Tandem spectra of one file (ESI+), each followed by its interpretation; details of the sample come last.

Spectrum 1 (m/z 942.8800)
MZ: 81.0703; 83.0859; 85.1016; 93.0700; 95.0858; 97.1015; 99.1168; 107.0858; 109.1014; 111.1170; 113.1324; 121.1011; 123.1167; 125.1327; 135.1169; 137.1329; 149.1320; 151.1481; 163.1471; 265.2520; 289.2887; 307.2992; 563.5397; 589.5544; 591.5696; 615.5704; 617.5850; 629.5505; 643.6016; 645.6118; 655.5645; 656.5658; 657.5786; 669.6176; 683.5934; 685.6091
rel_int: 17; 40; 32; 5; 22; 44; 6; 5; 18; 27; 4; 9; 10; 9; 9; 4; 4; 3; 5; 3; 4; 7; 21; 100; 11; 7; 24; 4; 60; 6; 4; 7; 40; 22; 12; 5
label: C6H9+; C6H11+; C6H13+; C7H9+; C7H11+; C7H13+; C7H15+; C8H11+; C8H13+; C8H15+; C8H17+; C9H13+; C9H15+; C9H17+; C10H15+; -; -; -; -; -; -; C21H39O+; C37H71O3+; C39H73O3+; C39H75O3+; C41H75O3+; -; -; C43H79O3+; -; -; -; -; C45H81O3+; -; -
-> C61H116NO5+; most likely C61H112O5 as [M+NH4]+. No structure assigned. RT 18.2 min. Collision energy 25.

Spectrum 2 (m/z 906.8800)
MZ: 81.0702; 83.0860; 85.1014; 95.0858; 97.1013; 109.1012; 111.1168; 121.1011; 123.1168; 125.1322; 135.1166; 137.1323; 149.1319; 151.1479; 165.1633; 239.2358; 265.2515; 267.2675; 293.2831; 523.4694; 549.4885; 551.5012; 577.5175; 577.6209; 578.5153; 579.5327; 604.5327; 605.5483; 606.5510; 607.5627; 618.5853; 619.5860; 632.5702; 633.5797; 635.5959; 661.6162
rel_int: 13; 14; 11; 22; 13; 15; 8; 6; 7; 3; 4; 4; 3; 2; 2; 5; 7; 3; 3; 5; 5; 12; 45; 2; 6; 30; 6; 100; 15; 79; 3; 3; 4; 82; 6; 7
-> Low-mass fragments fit 123.1168 C9H15+, 121.1011 C9H13+, 111.1168 C8H15+, 109.1012 C8H13+, 97.1013 C7H13+, 95.0858 C7H11+, 85.1014 C6H13+, 83.0860 C6H11+, 81.0702 C6H9+. The spectrum may be mixed. RT 18.2 min. Collision energy 25.

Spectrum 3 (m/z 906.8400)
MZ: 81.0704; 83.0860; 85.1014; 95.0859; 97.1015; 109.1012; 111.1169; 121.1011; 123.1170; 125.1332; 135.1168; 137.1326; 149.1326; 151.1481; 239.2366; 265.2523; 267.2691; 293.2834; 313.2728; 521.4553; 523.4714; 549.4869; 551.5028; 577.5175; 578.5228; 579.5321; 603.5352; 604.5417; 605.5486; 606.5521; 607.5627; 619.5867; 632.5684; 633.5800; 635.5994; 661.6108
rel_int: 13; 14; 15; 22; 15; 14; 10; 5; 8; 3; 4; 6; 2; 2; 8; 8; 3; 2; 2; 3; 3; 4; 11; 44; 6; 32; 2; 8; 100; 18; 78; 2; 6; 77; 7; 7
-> Ion formula probably C57H110NO6+. What was isolated is the M+2 isotope of that ion. RT 18.3 min. Collision energy 25.

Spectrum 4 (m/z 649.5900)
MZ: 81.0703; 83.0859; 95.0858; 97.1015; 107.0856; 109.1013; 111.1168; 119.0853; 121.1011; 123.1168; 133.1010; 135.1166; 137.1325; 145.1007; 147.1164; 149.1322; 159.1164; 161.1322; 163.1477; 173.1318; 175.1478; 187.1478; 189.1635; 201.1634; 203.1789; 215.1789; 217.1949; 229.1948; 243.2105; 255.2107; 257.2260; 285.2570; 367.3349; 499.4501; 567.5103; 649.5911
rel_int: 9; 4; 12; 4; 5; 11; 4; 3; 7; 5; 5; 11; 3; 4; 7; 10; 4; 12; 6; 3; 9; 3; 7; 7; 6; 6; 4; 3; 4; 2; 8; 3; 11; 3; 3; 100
label: C6H9+; C6H11+; C7H11+; C7H13+; C8H11+; C8H13+; C8H15+; C9H11+; C9H13+; C9H15+; C10H13+; C10H15+; C10H17+; C11H13+; C11H15+; C11H17+; C12H15+; C12H17+; C12H19+; C13H17+; C13H19+; C14H19+; C14H21+; C15H21+; C15H23+; C16H23+; C16H25+; C17H25+; C18H27+; C19H27+; C19H29+; C21H33+; -; C34H59O2+; -; C45H77O2+ precursor
-> Ion formula probably C45H77O2+. RT 18.3 min. Collision energy 25.

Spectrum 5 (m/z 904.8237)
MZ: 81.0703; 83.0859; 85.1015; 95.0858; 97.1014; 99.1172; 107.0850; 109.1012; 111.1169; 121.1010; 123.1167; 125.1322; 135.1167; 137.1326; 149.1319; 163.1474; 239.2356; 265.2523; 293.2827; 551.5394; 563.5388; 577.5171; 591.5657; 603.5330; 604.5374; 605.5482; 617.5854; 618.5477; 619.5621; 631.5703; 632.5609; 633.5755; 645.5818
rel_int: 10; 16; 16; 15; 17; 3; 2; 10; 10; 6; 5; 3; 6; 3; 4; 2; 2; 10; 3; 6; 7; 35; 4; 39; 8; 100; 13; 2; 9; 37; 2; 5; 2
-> Ion formula probably C57H108NO6+. What was isolated is the M+2 isotope of that ion. The spectrum may be mixed. RT 18.3 min. Collision energy 25.

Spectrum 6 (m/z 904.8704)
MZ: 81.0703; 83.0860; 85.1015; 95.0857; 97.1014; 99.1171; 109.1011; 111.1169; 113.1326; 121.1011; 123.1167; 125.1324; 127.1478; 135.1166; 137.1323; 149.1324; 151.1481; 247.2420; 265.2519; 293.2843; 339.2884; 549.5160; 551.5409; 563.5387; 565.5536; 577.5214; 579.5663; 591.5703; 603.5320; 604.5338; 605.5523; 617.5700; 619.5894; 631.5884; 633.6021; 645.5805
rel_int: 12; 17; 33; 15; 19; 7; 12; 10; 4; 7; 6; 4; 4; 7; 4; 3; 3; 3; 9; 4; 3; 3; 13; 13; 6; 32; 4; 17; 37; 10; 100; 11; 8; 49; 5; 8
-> Low-mass fragments fit 135.1166 C10H15+, 123.1167 C9H15+, 121.1011 C9H13+, 111.1169 C8H15+, 109.1011 C8H13+, 99.1171 C7H15+, 97.1014 C7H13+, 95.0857 C7H11+, 85.1015 C6H13+, 83.0860 C6H11+, 81.0703 C6H9+. RT 18.3 min. Collision energy 25.

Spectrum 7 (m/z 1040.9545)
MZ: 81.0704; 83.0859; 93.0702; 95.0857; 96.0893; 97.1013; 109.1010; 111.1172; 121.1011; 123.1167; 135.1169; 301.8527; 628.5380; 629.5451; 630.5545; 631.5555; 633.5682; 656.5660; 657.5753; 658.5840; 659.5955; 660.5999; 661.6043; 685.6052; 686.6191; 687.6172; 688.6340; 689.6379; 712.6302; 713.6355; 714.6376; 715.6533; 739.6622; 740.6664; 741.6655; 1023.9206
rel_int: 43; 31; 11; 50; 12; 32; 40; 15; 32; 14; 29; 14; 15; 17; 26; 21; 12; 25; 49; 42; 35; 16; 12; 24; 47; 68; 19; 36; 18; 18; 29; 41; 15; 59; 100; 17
label: C6H9+; C6H11+; C7H9+; C7H11+; -; C7H13+; C8H13+; C8H15+; C9H13+; C9H15+; C10H15+; -; -; -; -; C40H73NO4+•; C40H75NO4+•; -; -; -; -; -; -; -; C45H82O4+•; C44H81NO4+•; -; -; -; -; C46H84NO4+; -; C49H87O4+; C49H88O4+•; C48H87NO4+•; -
-> Ion formula probably C67H126NO6+. Class: Glycerolipids. RT 18.3 min. Collision energy 25.

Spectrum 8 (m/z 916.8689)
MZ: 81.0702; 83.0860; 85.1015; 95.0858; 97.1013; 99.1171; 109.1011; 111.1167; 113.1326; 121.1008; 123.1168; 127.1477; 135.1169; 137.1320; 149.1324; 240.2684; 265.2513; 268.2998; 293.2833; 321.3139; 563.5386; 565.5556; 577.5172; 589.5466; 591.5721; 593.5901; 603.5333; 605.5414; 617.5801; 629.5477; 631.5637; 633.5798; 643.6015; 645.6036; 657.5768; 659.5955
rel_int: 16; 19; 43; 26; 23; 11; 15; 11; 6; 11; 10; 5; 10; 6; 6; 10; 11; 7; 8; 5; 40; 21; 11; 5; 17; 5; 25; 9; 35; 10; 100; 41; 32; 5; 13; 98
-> Ion formula probably C59H114NO5+. RT 18.3 min. Collision energy 25.

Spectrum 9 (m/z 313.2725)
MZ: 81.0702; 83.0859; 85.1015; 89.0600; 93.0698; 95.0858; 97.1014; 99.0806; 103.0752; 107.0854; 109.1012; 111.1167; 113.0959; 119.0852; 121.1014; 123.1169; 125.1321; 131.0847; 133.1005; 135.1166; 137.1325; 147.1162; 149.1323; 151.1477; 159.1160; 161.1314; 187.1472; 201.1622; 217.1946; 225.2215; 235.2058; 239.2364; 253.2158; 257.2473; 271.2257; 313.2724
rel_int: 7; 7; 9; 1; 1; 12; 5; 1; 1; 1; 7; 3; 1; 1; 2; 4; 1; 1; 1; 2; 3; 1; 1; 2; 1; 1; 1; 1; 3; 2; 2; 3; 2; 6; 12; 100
label: C6H9+; C6H11+; C6H13+; -; C7H9+; C7H11+; C7H13+; C6H11O+; C5H11O2+; C8H11+; C8H13+; C8H15+; C7H13O+; C9H11+; C9H13+; C9H15+; C9H17+; C10H11+; C10H13+; C10H15+; C10H17+; C11H15+; C11H17+; C11H19+; C12H15+; -; -; -; C16H25+ (loss of C3H12O3); C15H29O+ (loss of C4H8O2); C16H27O+ (loss of C3H10O2); C16H31O+ (loss of C3H6O2); C16H29O2+ (loss of C3H8O); C16H33O2+ (loss of C3H4O); -; C19H37O3+ precursor
-> Composition C19H37O3+; not identified further. May be an in-source fragment. RT 18.3 min. Collision energy 25.

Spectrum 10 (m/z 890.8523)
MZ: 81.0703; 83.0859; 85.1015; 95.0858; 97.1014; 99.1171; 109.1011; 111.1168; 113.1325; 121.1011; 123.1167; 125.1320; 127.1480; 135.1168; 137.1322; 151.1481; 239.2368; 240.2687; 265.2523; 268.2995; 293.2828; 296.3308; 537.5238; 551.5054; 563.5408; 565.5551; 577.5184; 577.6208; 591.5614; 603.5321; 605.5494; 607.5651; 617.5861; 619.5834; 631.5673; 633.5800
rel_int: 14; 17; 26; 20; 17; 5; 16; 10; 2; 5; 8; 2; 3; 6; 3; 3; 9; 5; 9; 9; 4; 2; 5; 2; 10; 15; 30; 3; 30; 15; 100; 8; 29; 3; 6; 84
label: C6H9+; C6H11+; C6H13+; C7H11+; C7H13+; C7H15+; C8H13+; C8H15+; -; C9H13+; C9H15+; -; -; C10H15+; -; -; C16H31O+; C16H34N+; C18H33O+; C18H38N+; -; -; C35H69O3+; -; C37H71O3+; C37H73O3+; C37H69O4+; -; -; -; C39H73O4+; C39H75O4+; C41H77O3+; -; -; C41H77O4+
-> Ion formula probably C57H112NO5+. RT 18.3 min. Collision energy 25.

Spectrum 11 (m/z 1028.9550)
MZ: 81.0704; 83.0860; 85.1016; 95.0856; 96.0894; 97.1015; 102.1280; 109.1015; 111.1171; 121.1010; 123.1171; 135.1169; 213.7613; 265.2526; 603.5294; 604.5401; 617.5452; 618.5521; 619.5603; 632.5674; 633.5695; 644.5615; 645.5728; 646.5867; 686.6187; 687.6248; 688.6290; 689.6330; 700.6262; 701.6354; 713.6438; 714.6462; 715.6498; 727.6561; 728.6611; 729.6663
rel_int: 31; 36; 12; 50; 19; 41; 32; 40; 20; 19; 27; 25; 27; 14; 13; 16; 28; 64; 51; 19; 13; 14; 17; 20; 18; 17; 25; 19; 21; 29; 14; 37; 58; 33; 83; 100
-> Ion formula probably C66H126NO6+. RT 18.3 min. Collision energy 25.

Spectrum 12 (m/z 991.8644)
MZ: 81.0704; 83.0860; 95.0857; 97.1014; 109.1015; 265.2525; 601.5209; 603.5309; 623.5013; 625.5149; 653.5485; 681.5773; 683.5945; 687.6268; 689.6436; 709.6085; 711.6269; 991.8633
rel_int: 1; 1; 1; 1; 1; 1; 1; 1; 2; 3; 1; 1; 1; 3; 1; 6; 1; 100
label: C6H9+; C6H11+; C7H11+; C7H13+; C8H13+; C18H33O+; C39H69O4+; C37H72NaO4+; C39H68NaO4+; -; C41H74NaO4+; -; C43H80NaO4+; -; -; -; -; C63H116NaO6+ precursor
-> Composition C63H116NaO6+; not identified further. Class: Glycerolipids. RT 18.4 min. Collision energy 25.

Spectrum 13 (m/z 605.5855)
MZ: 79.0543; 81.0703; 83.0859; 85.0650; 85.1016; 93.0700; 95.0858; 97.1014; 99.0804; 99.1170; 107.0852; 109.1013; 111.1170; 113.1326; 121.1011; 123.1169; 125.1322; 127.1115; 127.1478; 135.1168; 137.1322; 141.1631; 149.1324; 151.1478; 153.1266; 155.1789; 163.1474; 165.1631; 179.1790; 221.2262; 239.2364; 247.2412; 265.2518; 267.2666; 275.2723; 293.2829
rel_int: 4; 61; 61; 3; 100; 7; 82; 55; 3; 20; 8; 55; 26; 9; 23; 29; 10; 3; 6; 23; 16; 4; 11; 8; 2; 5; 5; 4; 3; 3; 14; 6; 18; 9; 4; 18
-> Candidate ion formulas, none certain: C40H77O3+ 0.92. The first would be C40H76O3 as [M+H]+. Assuming C40H77O3+: peaks explained: 265.2518 C18H33O+, 247.2412 C18H31+, 239.2364 C16H31O+, 165.1631 C12H21+, 163.1474 C12H19+, 155.1789 C11H23+, 151.1478 C11H19+, 149.1324 C11H17+, 137.1322 C10H17+, 135.1168 C10H15+, 127.1478 C9H19+, 125.1322 C9H17+, 123.1169 C9H15+, 121.1011 C9H13+, 113.1326 C8H17+, 111.1170 C8H15+, 109.1013 C8H13+, 107.0852 C8H11+, 99.1170 C7H15+, 97.1014 C7H13+, 95.0858 C7H11+, 93.0700 C7H9+, 85.1016 C6H13+, 83.0859 C6H11+, 81.0703 C6H9+. The spectrum may be mixed. RT 18.4 min. Collision energy 25.

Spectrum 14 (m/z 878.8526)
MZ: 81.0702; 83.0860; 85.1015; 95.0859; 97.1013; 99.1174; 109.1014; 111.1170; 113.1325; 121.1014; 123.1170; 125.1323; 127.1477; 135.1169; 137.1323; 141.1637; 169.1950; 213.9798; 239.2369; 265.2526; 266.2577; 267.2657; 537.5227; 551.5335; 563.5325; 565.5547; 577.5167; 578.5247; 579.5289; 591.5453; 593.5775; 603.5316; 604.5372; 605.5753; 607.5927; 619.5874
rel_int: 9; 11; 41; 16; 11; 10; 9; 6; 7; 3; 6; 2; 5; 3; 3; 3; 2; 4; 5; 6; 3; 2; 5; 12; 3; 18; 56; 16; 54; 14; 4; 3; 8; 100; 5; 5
label: C6H9+; C6H11+; C6H13+; C7H11+; C7H13+; C7H15+; C8H13+; C8H15+; C8H17+; -; C9H15+; -; C9H19+; -; -; -; -; -; C16H31O+; C18H33O+; -; -; C35H69O3+; -; -; C37H73O3+; -; -; -; -; -; -; -; -; -; -
-> Composition C56H112NO5+; not identified further. Class: Glycerolipids. This scan alone may not settle the call. RT 18.4 min. Collision energy 25.

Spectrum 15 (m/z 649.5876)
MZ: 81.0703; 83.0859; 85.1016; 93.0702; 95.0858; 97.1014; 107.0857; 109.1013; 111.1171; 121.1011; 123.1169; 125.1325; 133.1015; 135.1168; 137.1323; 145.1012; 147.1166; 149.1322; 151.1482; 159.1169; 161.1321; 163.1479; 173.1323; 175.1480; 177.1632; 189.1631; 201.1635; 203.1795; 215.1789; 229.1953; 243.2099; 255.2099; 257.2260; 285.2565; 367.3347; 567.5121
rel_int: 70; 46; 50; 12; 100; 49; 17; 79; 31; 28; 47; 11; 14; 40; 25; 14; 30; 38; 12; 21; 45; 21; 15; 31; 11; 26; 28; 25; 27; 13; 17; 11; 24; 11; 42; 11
label: C6H9+; C6H11+; C6H13+; C7H9+; C7H11+; C7H13+; C8H11+; C8H13+; C8H15+; C9H13+; C9H15+; C9H17+; C10H13+; C10H15+; C10H17+; C11H13+; C11H15+; C11H17+; C11H19+; C12H15+; C12H17+; C12H19+; C13H17+; C13H19+; C13H21+; C14H21+; C15H21+; C15H23+; C16H23+; C17H25+; C18H27+; C19H27+; C19H29+; -; -; C39H67O2+ (loss of C6H10)
-> Ion formula probably C45H77O2+. RT 18.4 min. Collision energy 25.

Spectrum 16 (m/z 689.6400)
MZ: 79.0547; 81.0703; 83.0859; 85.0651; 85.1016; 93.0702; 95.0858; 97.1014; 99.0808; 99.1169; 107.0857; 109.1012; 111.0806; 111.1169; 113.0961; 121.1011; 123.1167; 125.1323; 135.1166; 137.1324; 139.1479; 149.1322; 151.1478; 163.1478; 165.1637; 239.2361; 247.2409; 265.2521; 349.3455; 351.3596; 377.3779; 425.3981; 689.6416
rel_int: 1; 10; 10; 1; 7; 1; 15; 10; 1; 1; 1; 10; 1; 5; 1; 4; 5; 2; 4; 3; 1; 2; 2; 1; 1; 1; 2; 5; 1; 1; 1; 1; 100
label: C6H7+; C6H9+; C6H11+; -; C6H13+; C7H9+; C7H11+; C7H13+; -; C7H15+; C8H11+; C8H13+; C7H11O+; C8H15+; -; C9H13+; C9H15+; C9H17+; C10H15+; C10H17+; -; C11H17+; C11H19+; C12H19+; C12H21+; C16H31O+; -; C18H33O+; -; -; C26H49O+; C27H53O3+; C45H85O4+ precursor
-> C45H85O4+; most likely C45H86O5 as [M+H-H2O]+. No structure assigned. RT 18.4 min. Collision energy 25.

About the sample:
Species: Homo sapiens
MS platform: ABI Sciex 6600 TripleTOF
Genotype: circLARP2 knockout
Material: Cultured cells
Strain: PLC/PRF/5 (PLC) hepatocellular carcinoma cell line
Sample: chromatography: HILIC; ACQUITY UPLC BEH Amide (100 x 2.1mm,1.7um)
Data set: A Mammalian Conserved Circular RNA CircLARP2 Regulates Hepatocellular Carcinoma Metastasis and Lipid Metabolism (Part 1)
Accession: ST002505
